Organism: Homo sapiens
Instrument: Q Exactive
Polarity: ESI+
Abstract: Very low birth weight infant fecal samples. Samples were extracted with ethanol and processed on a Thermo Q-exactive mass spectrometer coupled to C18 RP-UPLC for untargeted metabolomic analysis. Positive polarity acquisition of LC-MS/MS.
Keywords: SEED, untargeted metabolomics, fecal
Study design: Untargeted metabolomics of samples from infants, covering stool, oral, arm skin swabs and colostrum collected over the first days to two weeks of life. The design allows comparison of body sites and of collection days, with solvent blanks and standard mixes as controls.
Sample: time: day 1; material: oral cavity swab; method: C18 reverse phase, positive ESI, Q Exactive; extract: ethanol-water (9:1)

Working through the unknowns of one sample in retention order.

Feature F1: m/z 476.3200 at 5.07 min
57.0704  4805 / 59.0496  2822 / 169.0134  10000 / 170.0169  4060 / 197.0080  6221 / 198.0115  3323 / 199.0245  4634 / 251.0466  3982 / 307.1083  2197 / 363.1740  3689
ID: By mass alone: 59.0496 C3H7O+, 57.0704 C4H9+.

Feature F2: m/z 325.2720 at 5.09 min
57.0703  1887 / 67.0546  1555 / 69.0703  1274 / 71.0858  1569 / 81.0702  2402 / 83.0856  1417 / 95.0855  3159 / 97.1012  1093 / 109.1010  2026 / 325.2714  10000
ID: Ranked ion formulas (unconfirmed): C20H37O3+ (96% of fragment height). Under C20H37O3+: assigned ions: 109.1010 C8H13+, 97.1012 C7H13+, 95.0855 C7H11+, 83.0856 C6H11+, 81.0702 C6H9+, 71.0858 C5H11+, 69.0703 C5H9+, 67.0546 C5H7+, 57.0703 C4H9+.

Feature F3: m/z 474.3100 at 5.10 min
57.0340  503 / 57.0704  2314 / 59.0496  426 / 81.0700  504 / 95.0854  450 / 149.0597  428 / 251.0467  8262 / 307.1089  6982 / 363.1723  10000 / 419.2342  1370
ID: By mass alone: 81.0700 C6H9+, 57.0704 C4H9+, 57.0340 C3H5O+.

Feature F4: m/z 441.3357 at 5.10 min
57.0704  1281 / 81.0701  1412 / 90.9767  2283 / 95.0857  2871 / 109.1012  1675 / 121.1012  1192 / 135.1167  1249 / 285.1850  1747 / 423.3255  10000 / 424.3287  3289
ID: Ion C29H45O3+, likely [M+H]+ of C29H44O3; structure open. Estimated probability 0.85.
Assigned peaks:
- 423.3255 C29H43O2+
- 285.1850 C19H25O2+
- 135.1167 C10H15+
- 121.1012 C9H13+
- 109.1012 C8H13+
- 95.0857 C7H11+
- 81.0701 C6H9+
- 57.0704 C4H9+

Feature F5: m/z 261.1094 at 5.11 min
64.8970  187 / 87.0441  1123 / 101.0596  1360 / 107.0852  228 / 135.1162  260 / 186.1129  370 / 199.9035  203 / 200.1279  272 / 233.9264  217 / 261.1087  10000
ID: By mass alone: 135.1162 C10H15+, 107.0852 C8H11+, 87.0441 C4H7O2+. Ranked ion formulas (unconfirmed): C10H17N2O6+ (67% of fragment height).

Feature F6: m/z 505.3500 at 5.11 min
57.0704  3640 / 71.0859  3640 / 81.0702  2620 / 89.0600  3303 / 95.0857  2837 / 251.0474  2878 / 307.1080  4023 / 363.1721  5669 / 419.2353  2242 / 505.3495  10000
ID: Best ion formula, uncertain: C30H49O6+. This scan alone may not settle the call. Estimated probability 0.66.
Assigned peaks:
- 505.3495 precursor
- 95.0857 C7H11+
- 81.0702 C6H9+
- 71.0859 C5H11+
- 57.0704 C4H9+

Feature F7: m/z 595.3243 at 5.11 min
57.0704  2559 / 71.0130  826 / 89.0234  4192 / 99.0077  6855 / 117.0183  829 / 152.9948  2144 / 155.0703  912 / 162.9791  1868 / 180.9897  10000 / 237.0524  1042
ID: Best ion formula, uncertain: C28H52O11P+. Estimated probability 0.65.
Assigned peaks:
- 237.0524 C8H14O6P+
- 180.9897 C4H6O6P+
- 162.9791 C4H4O5P+
- 155.0703 C8H11O3+
- 152.9948 C3H6O5P+
- 117.0183 C4H5O4+
- 99.0077 C4H3O3+
- 89.0234 C3H5O3+
- 71.0130 C3H3O2+
- 57.0704 C4H9+

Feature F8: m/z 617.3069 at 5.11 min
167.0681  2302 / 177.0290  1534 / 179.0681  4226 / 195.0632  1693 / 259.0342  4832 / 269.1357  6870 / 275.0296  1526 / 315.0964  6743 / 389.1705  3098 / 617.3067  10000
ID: No confident match or formula.

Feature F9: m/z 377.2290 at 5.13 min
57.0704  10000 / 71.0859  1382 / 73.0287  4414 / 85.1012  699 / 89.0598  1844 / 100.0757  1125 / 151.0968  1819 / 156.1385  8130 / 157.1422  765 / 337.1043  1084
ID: Best ion formula, uncertain: C29H29+. May be an in-source fragment. Some main peaks are unassigned, so the spectrum may be mixed.

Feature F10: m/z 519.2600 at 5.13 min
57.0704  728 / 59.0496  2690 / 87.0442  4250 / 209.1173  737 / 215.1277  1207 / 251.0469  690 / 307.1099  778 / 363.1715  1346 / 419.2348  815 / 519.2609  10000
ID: By mass alone: 87.0442 C4H7O2+, 59.0496 C3H7O+, 57.0704 C4H9+.

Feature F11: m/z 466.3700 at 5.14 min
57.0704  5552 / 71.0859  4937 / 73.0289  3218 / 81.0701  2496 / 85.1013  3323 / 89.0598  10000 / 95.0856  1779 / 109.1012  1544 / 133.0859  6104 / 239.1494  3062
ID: By mass alone: 109.1012 C8H13+, 95.0856 C7H11+, 89.0598 C4H9O2+, 85.1013 C6H13+, 81.0701 C6H9+, 73.0289 C3H5O2+, 71.0859 C5H11+, 57.0704 C4H9+. Commonly read as 89.0598 (polyethylene glycol unit), though other structures fit.

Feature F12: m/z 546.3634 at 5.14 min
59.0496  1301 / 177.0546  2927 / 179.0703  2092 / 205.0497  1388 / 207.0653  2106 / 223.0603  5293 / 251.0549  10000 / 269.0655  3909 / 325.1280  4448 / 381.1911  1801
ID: Ion C28H52NO9+, likely [M+NH4]+ of C28H48O9; structure open. Estimated probability 0.88.
Assigned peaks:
- 269.0655 C12H13O7+
- 251.0549 C12H11O6+
- 223.0603 C11H11O5+
- 207.0653 C11H11O4+
- 205.0497 C11H9O4+
- 179.0703 C10H11O3+
- 177.0546 C10H9O3+
- 59.0496 C3H7O+

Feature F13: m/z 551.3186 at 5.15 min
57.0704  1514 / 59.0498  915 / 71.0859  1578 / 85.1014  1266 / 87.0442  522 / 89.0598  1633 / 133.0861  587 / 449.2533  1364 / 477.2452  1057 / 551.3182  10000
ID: Best ion formula, uncertain: C28H48NaO9+. Estimated probability 0.75.
Assigned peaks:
- 551.3182 precursor
- 477.2452 C24H38NaO8+
- 133.0861 C6H13O3+
- 89.0598 C4H9O2+
- 87.0442 C4H7O2+
- 85.1014 C6H13+
- 71.0859 C5H11+
- 59.0498 C3H7O+
- 57.0704 C4H9+

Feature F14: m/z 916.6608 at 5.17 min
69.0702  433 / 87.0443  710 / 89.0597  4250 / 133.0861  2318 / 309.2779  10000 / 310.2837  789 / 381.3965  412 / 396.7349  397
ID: Likely CCCCCCCCC=CCCCCCCCC(=O)OCCOCCOCCOCCOCCOCCOCCOCCOCCOCCOCCOCCOCCOCCO or a close isomer (C46H90O16, [M+NH4]+). Estimated probability 0.73.
Chance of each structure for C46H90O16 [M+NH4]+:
- CCCCCCCCC=CCCCCCCCC(=O)OCCOCCOCCOCCOCCOCCOCCOCCOCCOCCOCCOCCOCCOCCO 73%
- not listed 27%
Assigned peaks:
- 309.2779 C20H37O2+
- 133.0861 C6H13O3+
- 89.0597 C4H9O2+
- 87.0443 C4H7O2+
- 69.0702 C5H9+

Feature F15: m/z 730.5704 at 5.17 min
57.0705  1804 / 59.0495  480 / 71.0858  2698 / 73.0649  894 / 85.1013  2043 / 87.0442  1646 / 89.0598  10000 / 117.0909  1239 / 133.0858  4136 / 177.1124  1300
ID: [M+NH4]+ of C37H76O12; a weak lead is CCCCCCCCCCCCCCCOCCOCCOCCOCCOCCOCCOCCOCCOCCOCCOCCO or something close to it. Estimated probability 0.50.
Chance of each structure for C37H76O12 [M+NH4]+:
- CCCCCCCCCCCCCCCOCCOCCOCCOCCOCCOCCOCCOCCOCCOCCOCCO 50%
- not listed 50%
Assigned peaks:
- 177.1124 C8H17O4+
- 133.0858 C6H13O3+
- 117.0909 C6H13O2+
- 89.0598 C4H9O2+
- 87.0442 C4H7O2+
- 85.1013 C6H13+
- 73.0649 C4H9O+
- 71.0858 C5H11+
- 59.0495 C3H7O+
- 57.0705 C4H9+

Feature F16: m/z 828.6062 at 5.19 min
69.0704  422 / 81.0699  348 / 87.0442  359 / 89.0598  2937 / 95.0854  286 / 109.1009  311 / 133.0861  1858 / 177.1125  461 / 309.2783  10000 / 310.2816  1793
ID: [M+NH4]+ of C42H82O14; a weak lead is CCCCCCCCC=CCCCCCCCC(=O)OCCOCCOCCOCCOCCOCCOCCOCCOCCOCCOCCOCCO or something close to it. Estimated probability 0.69.
Chance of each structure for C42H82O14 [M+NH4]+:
- CCCCCCCCC=CCCCCCCCC(=O)OCCOCCOCCOCCOCCOCCOCCOCCOCCOCCOCCOCCO 69%
- not listed 31%
Assigned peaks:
- 309.2783 C20H37O2+
- 177.1125 C8H17O4+
- 133.0861 C6H13O3+
- 89.0598 C4H9O2+
- 69.0704 C5H9+

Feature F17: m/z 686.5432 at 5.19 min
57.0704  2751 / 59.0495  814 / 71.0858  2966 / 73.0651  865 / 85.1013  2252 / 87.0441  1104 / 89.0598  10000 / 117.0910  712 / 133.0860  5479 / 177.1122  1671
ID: [M+NH4]+ of C35H72O11; a weak lead is CCCCCCCCCCCCCCCOCCOCCOCCOCCOCCOCCOCCOCCOCCOCCO or something close to it. Estimated probability 0.53.
Chance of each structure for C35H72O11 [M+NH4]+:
- CCCCCCCCCCCCCCCOCCOCCOCCOCCOCCOCCOCCOCCOCCOCCO 40%
- not listed 60%
Assigned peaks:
- 177.1122 C8H17O4+
- 133.0860 C6H13O3+
- 117.0910 C6H13O2+
- 89.0598 C4H9O2+
- 87.0441 C4H7O2+
- 85.1013 C6H13+
- 73.0651 C4H9O+
- 71.0858 C5H11+
- 59.0495 C3H7O+
- 57.0704 C4H9+

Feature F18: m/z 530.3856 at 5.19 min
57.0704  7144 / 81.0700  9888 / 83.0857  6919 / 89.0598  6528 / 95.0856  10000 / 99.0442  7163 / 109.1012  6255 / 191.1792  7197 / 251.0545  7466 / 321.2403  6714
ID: Best ion formula, uncertain: C32H52NO5+. This ion alone may not settle the call. Estimated probability 0.58.
Assigned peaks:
- 191.1792 C14H23+
- 109.1012 C8H13+
- 99.0442 C5H7O2+
- 95.0856 C7H11+
- 83.0857 C6H11+
- 81.0700 C6H9+
- 57.0704 C4H9+

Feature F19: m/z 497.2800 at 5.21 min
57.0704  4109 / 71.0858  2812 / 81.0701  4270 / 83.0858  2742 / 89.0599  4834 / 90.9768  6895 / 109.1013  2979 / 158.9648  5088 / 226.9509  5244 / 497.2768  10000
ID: Ion C28H43NaO4P+, likely [M+Na]+ of C28H43O4P; structure open. This ion alone may not settle the call. Estimated probability 0.77.
Assigned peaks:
- 497.2768 precursor
- 109.1013 C8H13+
- 83.0858 C6H11+
- 81.0701 C6H9+
- 71.0858 C5H11+
- 57.0704 C4H9+

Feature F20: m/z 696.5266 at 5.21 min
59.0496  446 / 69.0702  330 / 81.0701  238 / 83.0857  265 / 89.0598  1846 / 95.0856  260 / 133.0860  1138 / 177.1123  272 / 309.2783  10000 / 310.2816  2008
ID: [M+NH4]+ of C36H70O11; a weak lead is CCCCCCCCC=CCCCCCCCC(=O)OCCOCCOCCOCCOCCOCCOCCOCCOCCO or something close to it. Likely class: Fatty Acyls. Estimated probability 0.65.
Chance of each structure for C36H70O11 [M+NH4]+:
- CCCCCCCCC=CCCCCCCCC(=O)OCCOCCOCCOCCOCCOCCOCCOCCOCCO 65%
- not listed 35%
Assigned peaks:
- 309.2783 C20H37O2+
- 133.0860 C6H13O3+
- 89.0598 C4H9O2+
- 59.0496 C3H7O+

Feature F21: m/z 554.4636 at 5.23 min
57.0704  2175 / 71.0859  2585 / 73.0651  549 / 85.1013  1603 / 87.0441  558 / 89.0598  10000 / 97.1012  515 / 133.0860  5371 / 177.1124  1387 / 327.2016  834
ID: [M+NH4]+ of C29H60O8; a weak lead is CCCCCCCCCCCCCCCOCCOCCOCCOCCOCCOCCOCCO or something close to it. Estimated probability 0.65.
Chance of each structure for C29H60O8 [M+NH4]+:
- CCCCCCCCCCCCCCCOCCOCCOCCOCCOCCOCCOCCO 65%
- not listed 35%
Assigned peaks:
- 327.2016 C14H31O8+
- 97.1012 C7H13+
- 87.0441 C4H7O2+
- 85.1013 C6H13+
- 73.0651 C4H9O+
- 71.0859 C5H11+
- 57.0704 C4H9+

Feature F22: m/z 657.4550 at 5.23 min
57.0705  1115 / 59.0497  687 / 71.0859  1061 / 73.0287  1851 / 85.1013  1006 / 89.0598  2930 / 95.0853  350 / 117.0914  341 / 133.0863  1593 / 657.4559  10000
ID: Best ion formula, uncertain: C36H65O10+. This ion alone may not settle the call. Estimated probability 0.56.
Assigned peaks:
- 657.4559 precursor
- 117.0914 C6H13O2+
- 95.0853 C7H11+
- 85.1013 C6H13+
- 73.0287 C3H5O2+
- 71.0859 C5H11+
- 59.0497 C3H7O+
- 57.0705 C4H9+

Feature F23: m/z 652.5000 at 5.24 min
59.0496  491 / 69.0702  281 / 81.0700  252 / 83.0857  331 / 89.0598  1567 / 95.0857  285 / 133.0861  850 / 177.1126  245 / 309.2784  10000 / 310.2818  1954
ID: [M+NH4]+ of C34H66O10; a weak lead is CCCCCCCCC=CCCCCCCCC(=O)OCCOCCOCCOCCOCCOCCOCCOCCO or something close to it. Likely class: Fatty Acyls. Estimated probability 0.59.
Chance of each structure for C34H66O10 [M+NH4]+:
- CCCCCCCCC=CCCCCCCCC(=O)OCCOCCOCCOCCOCCOCCOCCOCCO 59%
- not listed 41%
Assigned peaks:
- 309.2784 C20H37O2+
- 59.0496 C3H7O+

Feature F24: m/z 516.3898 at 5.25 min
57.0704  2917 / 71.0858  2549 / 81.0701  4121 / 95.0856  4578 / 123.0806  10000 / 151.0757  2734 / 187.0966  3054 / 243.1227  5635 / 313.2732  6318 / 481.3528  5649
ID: Best ion formula, uncertain: C28H54NO7+.
Assigned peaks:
- 481.3528 C28H49O6+
- 313.2732 C19H37O3+
- 243.1227 C12H19O5+
- 187.0966 C9H15O4+
- 151.0757 C9H11O2+
- 95.0856 C7H11+
- 81.0701 C6H9+
- 71.0858 C5H11+
- 57.0704 C4H9+

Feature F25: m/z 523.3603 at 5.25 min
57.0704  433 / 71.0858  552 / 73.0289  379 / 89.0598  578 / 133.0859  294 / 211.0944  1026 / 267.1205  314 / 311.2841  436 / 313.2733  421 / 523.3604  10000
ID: Best ion formula, uncertain: C28H52NaO7+.
Assigned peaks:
- 523.3604 precursor
- 313.2733 C19H37O3+
- 267.1205 C12H20NaO5+
- 211.0944 C9H16NaO4+
- 73.0289 C3H5O2+
- 71.0858 C5H11+
- 57.0704 C4H9+

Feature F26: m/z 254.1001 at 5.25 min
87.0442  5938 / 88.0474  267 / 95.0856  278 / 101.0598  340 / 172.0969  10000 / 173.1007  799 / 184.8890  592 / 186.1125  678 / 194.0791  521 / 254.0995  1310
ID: [M+Na]+ of C10H17NO5; best candidate, uncertain: 2-[acetyl(2-acetyloxyethyl)amino]ethyl acetate, CC(=O)OCCN(CCOC(C)=O)C(C)=O. Estimated probability 0.65.
Chance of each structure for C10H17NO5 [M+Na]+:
- 2-[acetyl(2-acetyloxyethyl)amino]ethyl acetate, CC(=O)OCCN(CCOC(C)=O)C(C)=O 65%
- not listed 35%
Assigned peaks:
- 254.0995 precursor
- 194.0791 C8H13NNaO3+
- 186.1125 C9H16NO3+
- 172.0969 C8H14NO3+
- 87.0442 C4H7O2+

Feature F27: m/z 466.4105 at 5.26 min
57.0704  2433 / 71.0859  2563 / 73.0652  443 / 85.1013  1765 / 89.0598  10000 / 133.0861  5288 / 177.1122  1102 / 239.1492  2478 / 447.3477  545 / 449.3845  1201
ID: [M+NH4]+ of C25H52O6; a weak lead is CCCCCCCCCCCCCCCOCCOCCOCCOCCOCCO or something close to it. Likely class: Organooxygen compounds. Estimated probability 0.55.
Chance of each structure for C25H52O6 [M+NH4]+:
- CCCCCCCCCCCCCCCOCCOCCOCCOCCOCCO 55%
- not listed 45%
Assigned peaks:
- 449.3845 C25H53O6+
- 239.1492 C10H23O6+
- 85.1013 C6H13+
- 73.0652 C4H9O+
- 71.0859 C5H11+
- 57.0704 C4H9+

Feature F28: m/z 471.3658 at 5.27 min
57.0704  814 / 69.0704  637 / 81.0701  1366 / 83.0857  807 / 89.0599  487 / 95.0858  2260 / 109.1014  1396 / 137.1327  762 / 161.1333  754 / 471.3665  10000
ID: [M+Na]+ of C25H52O6; a weak lead is CCCCCCCCCCCCCCCOCCOCCOCCOCCOCCO or something close to it. This ion alone may not settle the call. Estimated probability 0.50.
Assigned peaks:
- 471.3665 precursor
- 161.1333 C12H17+
- 137.1327 C10H17+
- 109.1014 C8H13+
- 95.0858 C7H11+
- 83.0857 C6H11+
- 81.0701 C6H9+
- 69.0704 C5H9+
- 57.0704 C4H9+

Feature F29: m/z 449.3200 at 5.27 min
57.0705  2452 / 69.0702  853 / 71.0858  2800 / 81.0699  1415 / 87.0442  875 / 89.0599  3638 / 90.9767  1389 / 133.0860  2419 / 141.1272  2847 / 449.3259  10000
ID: By mass alone: 89.0599 C4H9O2+, 87.0442 C4H7O2+, 81.0699 C6H9+, 71.0858 C5H11+, 69.0702 C5H9+, 57.0705 C4H9+. Commonly read as 89.0599 (polyethylene glycol unit), though other structures fit.

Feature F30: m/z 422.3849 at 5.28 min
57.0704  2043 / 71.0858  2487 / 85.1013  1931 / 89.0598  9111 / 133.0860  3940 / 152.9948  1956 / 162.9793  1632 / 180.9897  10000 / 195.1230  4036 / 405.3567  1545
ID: Ion C23H52NO5+, likely [M+NH4]+ of C23H48O5; structure open. Estimated probability 0.78.
Chance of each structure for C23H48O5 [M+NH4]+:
- 2-[2-[2-(2-pentadecoxyethoxy)ethoxy]ethoxy]ethanol, CCCCCCCCCCCCCCCOCCOCCOCCOCCO 42%
- not listed 58%
Assigned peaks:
- 405.3567 C23H49O5+
- 195.1230 C8H19O5+
- 85.1013 C6H13+
- 71.0858 C5H11+
- 57.0704 C4H9+

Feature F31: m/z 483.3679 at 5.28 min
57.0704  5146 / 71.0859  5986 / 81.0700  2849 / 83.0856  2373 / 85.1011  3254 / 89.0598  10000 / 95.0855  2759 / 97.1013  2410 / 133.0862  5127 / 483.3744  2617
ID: Best ion formula, uncertain: C28H51O6+. This ion alone may not settle the call. Estimated probability 0.65.
Assigned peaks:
- 97.1013 C7H13+
- 95.0855 C7H11+
- 85.1011 C6H13+
- 83.0856 C6H11+
- 81.0700 C6H9+
- 71.0859 C5H11+
- 57.0704 C4H9+

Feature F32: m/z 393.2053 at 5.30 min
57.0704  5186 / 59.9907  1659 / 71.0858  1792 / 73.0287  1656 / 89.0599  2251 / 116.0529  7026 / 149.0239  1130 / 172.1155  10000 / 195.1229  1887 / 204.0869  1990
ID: Ion C18H37N2OS3+, likely [M+H]+ of C18H36N2OS3; structure open. This scan alone may not settle the call. Estimated probability 0.80.
Chance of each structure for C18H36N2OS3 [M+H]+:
- CCCCN(CCCC)C(=O)SSC(=S)N(CCCC)CCCC (in silico) 12%
- not listed 88%
Assigned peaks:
- 204.0869 C9H18NS2+
- 172.1155 C9H18NS+
- 116.0529 C5H10NS+
- 71.0858 C5H11+
- 59.9907 CH2NS+
- 57.0704 C4H9+

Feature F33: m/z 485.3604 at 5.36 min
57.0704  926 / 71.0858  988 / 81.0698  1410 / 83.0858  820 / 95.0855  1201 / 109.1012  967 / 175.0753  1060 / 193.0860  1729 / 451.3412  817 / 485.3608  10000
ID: Best ion formula, uncertain: C31H49O4+. This scan alone may not settle the call. Estimated probability 0.58.
Assigned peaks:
- 485.3608 precursor
- 193.0860 C11H13O3+
- 175.0753 C11H11O2+
- 109.1012 C8H13+
- 95.0855 C7H11+
- 83.0858 C6H11+
- 81.0698 C6H9+
- 71.0858 C5H11+
- 57.0704 C4H9+

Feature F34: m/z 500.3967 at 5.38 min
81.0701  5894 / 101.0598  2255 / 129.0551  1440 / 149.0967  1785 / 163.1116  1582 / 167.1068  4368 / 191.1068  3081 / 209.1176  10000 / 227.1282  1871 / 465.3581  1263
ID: Ion C28H54NO6+, likely [M+NH4]+ of C28H50O6; structure open. This scan alone may not settle the call. Estimated probability 0.75.
Assigned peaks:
- 465.3581 C28H49O5+
- 227.1282 C12H19O4+
- 209.1176 C12H17O3+
- 191.1068 C12H15O2+
- 167.1068 C10H15O2+
- 163.1116 C11H15O+
- 149.0967 C10H13O+
- 129.0551 C6H9O3+
- 101.0598 C5H9O2+
- 81.0701 C6H9+
